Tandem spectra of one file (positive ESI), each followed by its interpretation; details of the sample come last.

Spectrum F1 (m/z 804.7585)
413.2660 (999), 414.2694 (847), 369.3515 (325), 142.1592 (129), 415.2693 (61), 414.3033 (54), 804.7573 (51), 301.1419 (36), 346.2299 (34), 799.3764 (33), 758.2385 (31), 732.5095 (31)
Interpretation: Tentative composition C55H98NO2+. This scan alone may not settle the call. Some main peaks are unassigned, so the spectrum may be mixed. The spectrum may be mixed. RT 13.9 min. Energy setting: 21.

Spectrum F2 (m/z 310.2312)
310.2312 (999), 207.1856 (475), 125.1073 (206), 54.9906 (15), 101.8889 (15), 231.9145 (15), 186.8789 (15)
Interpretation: Tentatively N,N'-dicyclohexylthiomorpholine-4-carboximidamide, C1CCC(N=C(NC2CCCCC2)N2CCSCC2)CC1 (C17H31N3S, [M+H]+). This scan alone may not settle the call. Estimated probability 0.52. RT 13.9 min. Energy setting: 21.
Peak formulas, by exact mass: 125.1073: C7H13N2+ (C10H19NS lost) | 207.1856: C13H23N2+ (C4H9NS lost) | 310.2312: C17H32N3S+ (precursor)
Possible structures for C17H31N3S [M+H]+ (probability): N,N'-dicyclohexylthiomorpholine-4-carboximidamide, C1CCC(N=C(NC2CCCCC2)N2CCSCC2)CC1: 0.52 | other: 0.48

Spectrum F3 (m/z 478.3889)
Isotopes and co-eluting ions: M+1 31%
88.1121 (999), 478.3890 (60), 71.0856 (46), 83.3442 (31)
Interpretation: Tentative composition C29H52NO4+. Estimated probability 0.81. RT 13.9 min. Energy setting: 21.
Peak formulas, by exact mass: 71.0856: C5H11+ | 88.1121: C5H14N+ | 478.3890: C29H52NO4+ (precursor)

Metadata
Organism: Homo sapiens; human cytomegalovirus
Instrument: Thermo Orbitrap Exploris 240
Preparation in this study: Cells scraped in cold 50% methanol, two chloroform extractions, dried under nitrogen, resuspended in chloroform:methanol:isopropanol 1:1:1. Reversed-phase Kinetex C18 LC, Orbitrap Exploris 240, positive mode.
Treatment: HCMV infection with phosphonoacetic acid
Material: cultured primary fibroblast cells
Dose: 100 ug/mL
Strain: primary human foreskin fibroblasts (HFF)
Method: positive mode, reversed phase C18
Time: 72 hours post infection
Data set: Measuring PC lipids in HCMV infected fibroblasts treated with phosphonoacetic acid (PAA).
